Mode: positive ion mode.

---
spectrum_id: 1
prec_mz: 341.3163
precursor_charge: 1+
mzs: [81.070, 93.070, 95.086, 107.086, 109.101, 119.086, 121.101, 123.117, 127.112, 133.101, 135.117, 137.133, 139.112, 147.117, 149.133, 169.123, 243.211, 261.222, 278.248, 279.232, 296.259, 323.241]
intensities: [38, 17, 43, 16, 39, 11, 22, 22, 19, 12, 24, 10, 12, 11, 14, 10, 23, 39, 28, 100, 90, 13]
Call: Precursor loses C2H7N to 296.259. Tentative composition C20H41N2O2+. This ion alone may not settle the call. RT = 618 s

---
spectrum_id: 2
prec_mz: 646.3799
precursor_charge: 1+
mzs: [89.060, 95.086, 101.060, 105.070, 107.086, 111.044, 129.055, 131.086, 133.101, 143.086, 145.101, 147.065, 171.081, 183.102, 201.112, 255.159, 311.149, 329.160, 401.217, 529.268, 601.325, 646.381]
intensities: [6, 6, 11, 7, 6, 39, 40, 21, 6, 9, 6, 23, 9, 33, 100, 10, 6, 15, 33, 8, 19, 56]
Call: Fragment formulas: 201.112 C10H17O4+, 129.055 C6H9O3+. C32H56NO12+; most likely C32H52O12 as [M+NH4]+. No structure assigned. RT = 619 s

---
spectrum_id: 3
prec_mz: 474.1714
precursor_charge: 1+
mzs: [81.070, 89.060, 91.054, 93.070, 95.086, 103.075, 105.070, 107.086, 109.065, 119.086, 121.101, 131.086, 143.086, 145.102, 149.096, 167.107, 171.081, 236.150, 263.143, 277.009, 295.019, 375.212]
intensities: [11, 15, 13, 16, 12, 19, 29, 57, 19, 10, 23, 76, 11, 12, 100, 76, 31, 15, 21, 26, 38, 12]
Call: By mass alone: 167.107 C10H15O2+, 149.096 C10H13O+, 131.086 C10H11+, 107.086 C8H11+, 105.070 C8H9+. RT = 634 s

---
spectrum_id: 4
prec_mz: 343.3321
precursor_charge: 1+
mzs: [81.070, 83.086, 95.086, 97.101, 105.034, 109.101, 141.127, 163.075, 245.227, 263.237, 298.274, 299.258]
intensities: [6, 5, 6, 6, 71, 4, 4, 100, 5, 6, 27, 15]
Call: Precursor loses C2H7N to 298.274. By mass alone: 97.101 C7H13+, 95.086 C7H11+, 81.070 C6H9+. Ranked ion formulas (unconfirmed): C20H43N2O2+, score 0.43. RT = 633 s

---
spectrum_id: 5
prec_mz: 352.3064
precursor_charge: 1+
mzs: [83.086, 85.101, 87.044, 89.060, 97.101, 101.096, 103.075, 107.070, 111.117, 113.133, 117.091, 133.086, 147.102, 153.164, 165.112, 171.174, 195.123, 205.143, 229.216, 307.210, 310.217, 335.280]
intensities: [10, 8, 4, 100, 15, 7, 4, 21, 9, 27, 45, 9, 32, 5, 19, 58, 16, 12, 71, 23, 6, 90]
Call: Precursor loses NH3 to 335.280. By mass alone: 147.102 C7H15O3+, 117.091 C6H13O2+, 113.133 C8H17+, 107.070 C4H11O3+, 89.060 C4H9O2+. RT = 623 s

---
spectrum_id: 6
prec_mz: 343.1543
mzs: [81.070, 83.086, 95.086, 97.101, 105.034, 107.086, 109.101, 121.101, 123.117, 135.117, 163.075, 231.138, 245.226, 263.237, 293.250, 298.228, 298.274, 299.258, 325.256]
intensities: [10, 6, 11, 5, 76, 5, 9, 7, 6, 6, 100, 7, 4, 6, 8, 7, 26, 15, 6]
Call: [M+H]+ of C20H22O5; probably Di(propylene glycol) dibenzoate, CC(COCC(C)OC(=O)c1ccccc1)OC(=O)c1ccccc1 or a near isomer. Class: Benzene and substituted derivatives. A better scan would help confirm this. RT = 633 s.
Structure candidates for C20H22O5 [M+H]+, most likely first: Di(propylene glycol) dibenzoate, CC(COCC(C)OC(=O)c1ccccc1)OC(=O)c1ccccc1, p=13% | 2-(2-benzoyloxypropoxy)propyl benzoate, CC(COC(=O)c1ccccc1)OCC(C)OC(=O)c1ccccc1, p=3% | 1-(1-benzoyloxypropoxy)propyl benzoate, CCC(OC(=O)c1ccccc1)OC(CC)OC(=O)c1ccccc1, p=3% | other, p=81%

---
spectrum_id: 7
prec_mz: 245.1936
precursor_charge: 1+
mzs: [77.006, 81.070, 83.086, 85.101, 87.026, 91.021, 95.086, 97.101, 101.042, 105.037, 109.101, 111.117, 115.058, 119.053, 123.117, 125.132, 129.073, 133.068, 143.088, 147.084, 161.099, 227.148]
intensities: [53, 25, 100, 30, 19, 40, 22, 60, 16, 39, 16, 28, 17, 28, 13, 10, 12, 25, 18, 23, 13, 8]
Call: Ranked ion formulas (unconfirmed): C14H29OS+, score 0.67. If right, neutral C14H28OS, [M+H]+. If C14H29OS+: assigned ions: 97.101 C7H13+, 83.086 C6H11+, 77.006 C2H5OS+. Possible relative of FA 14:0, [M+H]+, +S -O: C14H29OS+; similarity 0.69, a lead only. RT = 612 s

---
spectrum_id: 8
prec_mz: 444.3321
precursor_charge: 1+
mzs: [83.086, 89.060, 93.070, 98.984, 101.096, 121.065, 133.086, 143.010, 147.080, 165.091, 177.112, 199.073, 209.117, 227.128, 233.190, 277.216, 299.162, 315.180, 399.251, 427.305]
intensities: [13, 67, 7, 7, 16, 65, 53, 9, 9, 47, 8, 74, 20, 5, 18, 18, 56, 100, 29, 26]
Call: Precursor loses NH3 to 427.305. Main product ions: 315.180 C16H27O6+, 121.065 C8H9O+. [M+NH4]+ of C24H42O6; a weak lead is CC(C)(C)CC(C)(C)c1ccc(OCCOCCOCCOCCOCCO)cc1 or something close to it. Class: Benzene and substituted derivatives. RT = 630 s.
Structure candidates for C24H42O6 [M+NH4]+, most likely first: CC(C)(C)CC(C)(C)c1ccc(OCCOCCOCCOCCOCCO)cc1, p=35% | other, p=65%

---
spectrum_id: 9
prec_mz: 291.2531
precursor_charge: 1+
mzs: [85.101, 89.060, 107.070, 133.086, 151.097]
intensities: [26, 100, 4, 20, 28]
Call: Peaks explained: 151.097 C6H15O4+, 85.101 C6H13+. [M+H]+ of C16H34O4; a weak lead is 2-[2-(2-decoxyethoxy)ethoxy]ethanol, CCCCCCCCCCOCCOCCOCCO or something close to it. RT = 627 s.
Structure candidates for C16H34O4 [M+H]+, most likely first: 2-[2-(2-decoxyethoxy)ethoxy]ethanol, CCCCCCCCCCOCCOCCOCCO, p=55% | 2-[2-[2-(8-methylnonoxy)ethoxy]ethoxy]ethanol, CC(C)CCCCCCCOCCOCCOCCO, p=7% | 2-[2-[2-(3-methylnonoxy)ethoxy]ethoxy]ethanol, CCCCCCC(C)CCOCCOCCOCCO, p=3% | 2-[2-[2-(7-methylnonoxy)ethoxy]ethoxy]ethanol, CCC(C)CCCCCCOCCOCCOCCO, p=3% | other, p=32%

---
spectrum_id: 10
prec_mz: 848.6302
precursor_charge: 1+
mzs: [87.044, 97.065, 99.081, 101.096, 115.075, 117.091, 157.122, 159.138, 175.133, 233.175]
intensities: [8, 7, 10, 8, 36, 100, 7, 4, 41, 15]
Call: Fragment formulas: 233.175 C12H25O4+, 175.133 C9H19O3+, 117.091 C6H13O2+, 115.075 C6H11O2+. Likely CC(O)COC(C)COC(C)COC(C)COC(C)COC(C)COC(C)COC(C)COC(C)COC(C)COC(C)COC(C)COC(C)COC(C)CO (C42H86O15, [M+NH4]+). Class: Organooxygen compounds. RT = 628 s.
Structure candidates for C42H86O15 [M+NH4]+, most likely first: CC(O)COC(C)COC(C)COC(C)COC(C)COC(C)COC(C)COC(C)COC(C)COC(C)COC(C)COC(C)COC(C)COC(C)CO, p=78% | other, p=22%

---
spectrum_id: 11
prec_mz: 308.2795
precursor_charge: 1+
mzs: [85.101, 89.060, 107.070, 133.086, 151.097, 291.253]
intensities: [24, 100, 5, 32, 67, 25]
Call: Precursor loses NH3 to 291.253. Assigned ions: 291.253 C16H35O4+, 151.097 C6H15O4+, 107.070 C4H11O3+, 85.101 C6H13+. [M+NH4]+ of C16H34O4; a weak lead is 2-[2-(2-decoxyethoxy)ethoxy]ethanol, CCCCCCCCCCOCCOCCOCCO or something close to it. Class: Organooxygen compounds. RT = 627 s.
Structure candidates for C16H34O4 [M+NH4]+, most likely first: 2-[2-(2-decoxyethoxy)ethoxy]ethanol, CCCCCCCCCCOCCOCCOCCO, p=56% | 2-[2-[2-(8-methylnonoxy)ethoxy]ethoxy]ethanol, CC(C)CCCCCCCOCCOCCOCCO, p=11% | other, p=33%

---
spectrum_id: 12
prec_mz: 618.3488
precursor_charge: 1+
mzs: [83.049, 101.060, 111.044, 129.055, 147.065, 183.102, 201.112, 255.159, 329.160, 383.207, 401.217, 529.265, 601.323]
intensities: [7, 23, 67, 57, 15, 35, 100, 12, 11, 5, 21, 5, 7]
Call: Fragment formulas: 401.217 C20H33O8+, 201.112 C10H17O4+, 183.102 C10H15O3+, 129.055 C6H9O3+, 111.044 C6H7O2+, 101.060 C5H9O2+. Likely (AA-BD)3 cyclic, O=C1CCCCC(=O)OCCCCOC(=O)CCCCC(=O)OCCCCOC(=O)CCCCC(=O)OCCCCO1 (C30H48O12, [M+NH4]+). Class: Carboxylic acids and derivatives. RT = 618 s.
Structure candidates for C30H48O12 [M+NH4]+, most likely first: (AA-BD)3 cyclic, O=C1CCCCC(=O)OCCCCOC(=O)CCCCC(=O)OCCCCOC(=O)CCCCC(=O)OCCCCO1, p=82% | other, p=18%

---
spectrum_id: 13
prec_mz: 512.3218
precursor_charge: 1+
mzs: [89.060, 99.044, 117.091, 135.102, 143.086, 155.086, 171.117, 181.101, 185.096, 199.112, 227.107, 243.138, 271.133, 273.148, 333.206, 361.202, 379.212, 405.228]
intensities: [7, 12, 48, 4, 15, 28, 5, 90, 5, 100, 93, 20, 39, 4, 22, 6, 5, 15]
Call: Peaks explained: 227.107 C15H15O2+, 199.112 C14H15O+. Tentative composition C27H46NO8+. RT = 618 s

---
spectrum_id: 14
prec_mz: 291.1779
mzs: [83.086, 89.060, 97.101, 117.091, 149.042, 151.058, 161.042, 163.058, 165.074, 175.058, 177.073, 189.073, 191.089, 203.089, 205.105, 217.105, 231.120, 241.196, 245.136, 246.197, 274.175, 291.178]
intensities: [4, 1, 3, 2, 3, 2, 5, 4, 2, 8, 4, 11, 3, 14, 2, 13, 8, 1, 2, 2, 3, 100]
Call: Precursor loses C2H6O to 245.136. Main product ions: 217.105 C14H17S+, 203.089 C13H15S+, 189.073 C12H13S+, 175.058 C11H11S+. Tentative composition C18H27OS+. RT = 624 s

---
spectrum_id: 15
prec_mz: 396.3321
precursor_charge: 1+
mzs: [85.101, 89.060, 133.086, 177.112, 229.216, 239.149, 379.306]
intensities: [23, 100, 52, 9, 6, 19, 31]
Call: Precursor loses NH3 to 379.306. Main product ions: 379.306 C20H43O6+, 239.149 C10H23O6+, 177.112 C8H17O4+, 133.086 C6H13O3+, 89.060 C4H9O2+, 85.101 C6H13+. [M+NH4]+ of C20H42O6; a weak lead is 2-[2-[2-[2-(2-decoxyethoxy)ethoxy]ethoxy]ethoxy]ethanol, CCCCCCCCCCOCCOCCOCCOCCOCCO or something close to it. Class: Organooxygen compounds. RT = 627 s.
Structure candidates for C20H42O6 [M+NH4]+, most likely first: 2-[2-[2-[2-(2-decoxyethoxy)ethoxy]ethoxy]ethoxy]ethanol, CCCCCCCCCCOCCOCCOCCOCCOCCO, p=51% | CCCCC(C)CCCCOCCOCCOCCOCCOCCO, p=6% | CCCCCCC(C)CCOCCOCCOCCOCCOCCO, p=5% | CC(C)CCCCCCCOCCOCCOCCOCCOCCO, p=4% | CCCCCC(C)CCCOCCOCCOCCOCCOCCO, p=4% | other, p=30%

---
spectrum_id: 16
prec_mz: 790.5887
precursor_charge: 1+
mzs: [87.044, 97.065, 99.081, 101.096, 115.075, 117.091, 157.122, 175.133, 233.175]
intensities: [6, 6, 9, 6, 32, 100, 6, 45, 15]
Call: Main product ions: 233.175 C12H25O4+, 175.133 C9H19O3+, 157.122 C9H17O2+, 117.091 C6H13O2+, 115.075 C6H11O2+, 99.081 C6H11O+. Likely CC(O)COC(C)COC(C)COC(C)COC(C)COC(C)COC(C)COC(C)COC(C)COC(C)COC(C)COC(C)COC(C)CO (C39H80O14, [M+NH4]+). Class: Organooxygen compounds. RT = 614 s.
Structure candidates for C39H80O14 [M+NH4]+, most likely first: CC(O)COC(C)COC(C)COC(C)COC(C)COC(C)COC(C)COC(C)COC(C)COC(C)COC(C)COC(C)COC(C)CO, p=76% | other, p=24%

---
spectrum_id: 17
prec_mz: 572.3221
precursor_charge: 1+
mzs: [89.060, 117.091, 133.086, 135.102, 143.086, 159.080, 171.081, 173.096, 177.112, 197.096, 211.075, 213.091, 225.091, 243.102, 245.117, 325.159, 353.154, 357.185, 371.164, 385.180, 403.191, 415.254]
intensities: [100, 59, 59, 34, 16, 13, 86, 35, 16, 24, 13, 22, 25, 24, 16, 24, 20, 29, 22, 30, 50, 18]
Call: Main product ions: 225.091 C15H13O2+, 197.096 C14H13O+, 173.096 C12H13O+, 171.081 C12H11O+, 135.102 C6H15O3+, 117.091 C6H13O2+. Tentative composition C32H46NO8+. RT = 619 s

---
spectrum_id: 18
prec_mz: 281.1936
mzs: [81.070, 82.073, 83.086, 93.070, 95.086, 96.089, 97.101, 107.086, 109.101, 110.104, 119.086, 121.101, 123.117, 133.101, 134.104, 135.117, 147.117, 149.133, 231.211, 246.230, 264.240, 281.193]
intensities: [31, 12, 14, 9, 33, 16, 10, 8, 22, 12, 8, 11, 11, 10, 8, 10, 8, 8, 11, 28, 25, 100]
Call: By mass alone: 123.117 C9H15+, 109.101 C8H13+, 95.086 C7H11+, 83.086 C6H11+, 81.070 C6H9+. RT = 635 s

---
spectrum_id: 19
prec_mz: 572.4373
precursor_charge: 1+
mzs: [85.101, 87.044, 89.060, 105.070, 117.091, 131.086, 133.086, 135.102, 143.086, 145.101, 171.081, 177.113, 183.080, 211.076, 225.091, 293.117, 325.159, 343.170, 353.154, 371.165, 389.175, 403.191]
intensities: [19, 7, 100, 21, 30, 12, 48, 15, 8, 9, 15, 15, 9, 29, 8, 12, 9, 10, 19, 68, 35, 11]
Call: [M+NH4]+ of C28H58O10; a weak lead is CCCCCCCCCCOCCOCCOCCOCCOCCOCCOCCOCCOCCO or something close to it. RT = 625 s.
Structure candidates for C28H58O10 [M+NH4]+, most likely first: CCCCCCCCCCOCCOCCOCCOCCOCCOCCOCCOCCOCCO, p=16% | other, p=84%

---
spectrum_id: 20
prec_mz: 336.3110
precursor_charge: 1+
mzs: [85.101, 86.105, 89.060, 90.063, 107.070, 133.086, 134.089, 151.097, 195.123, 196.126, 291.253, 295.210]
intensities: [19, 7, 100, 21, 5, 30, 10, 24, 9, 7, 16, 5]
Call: Precursor loses C2H7N to 291.253. Fragments: 291.253 C16H35O4+, 151.097 C6H15O4+, 107.070 C4H11O3+, 85.101 C6H13+. [M+NH4]+ of C18H38O4; probably Triethylene Glycol Monododecyl Ether, CCCCCCCCCCCCOCCOCCOCCO or a near isomer. RT = 627 s.
Structure candidates for C18H38O4 [M+NH4]+, most likely first: Triethylene Glycol Monododecyl Ether, CCCCCCCCCCCCOCCOCCOCCO, p=31% | other, p=69%

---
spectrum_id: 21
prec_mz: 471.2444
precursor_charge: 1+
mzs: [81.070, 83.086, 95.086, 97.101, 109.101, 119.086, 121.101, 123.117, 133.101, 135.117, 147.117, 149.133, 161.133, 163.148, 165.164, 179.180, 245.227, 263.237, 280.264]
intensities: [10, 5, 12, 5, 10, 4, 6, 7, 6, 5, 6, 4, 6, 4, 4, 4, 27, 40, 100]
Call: By mass alone: 133.101 C10H13+, 123.117 C9H15+, 109.101 C8H13+, 95.086 C7H11+, 81.070 C6H9+. RT = 635 s

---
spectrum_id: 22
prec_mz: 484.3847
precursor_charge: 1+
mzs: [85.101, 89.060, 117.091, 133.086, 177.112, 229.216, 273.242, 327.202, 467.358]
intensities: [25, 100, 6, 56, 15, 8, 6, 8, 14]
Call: Precursor loses NH3 to 467.358. Fragments: 133.086 C6H13O3+, 89.060 C4H9O2+. [M+NH4]+ of C24H50O8; a weak lead is CCCCCCCCCCOCCOCCOCCOCCOCCOCCOCCO or something close to it. Class: Organooxygen compounds. RT = 625 s.
Structure candidates for C24H50O8 [M+NH4]+, most likely first: CCCCCCCCCCOCCOCCOCCOCCOCCOCCOCCO, p=66% | other, p=34%

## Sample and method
Source given for the study: environmental samples
Instrument: Q Exactive
Study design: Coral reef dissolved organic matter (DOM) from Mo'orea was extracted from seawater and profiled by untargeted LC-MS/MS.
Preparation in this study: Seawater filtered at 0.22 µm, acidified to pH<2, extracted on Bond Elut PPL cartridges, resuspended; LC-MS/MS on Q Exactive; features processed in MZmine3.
Material: seawater DOM (PPL extract)
Method: Q Exactive LC-MS/MS, PPL extract
Setting: coral reef, Mo'orea
Project: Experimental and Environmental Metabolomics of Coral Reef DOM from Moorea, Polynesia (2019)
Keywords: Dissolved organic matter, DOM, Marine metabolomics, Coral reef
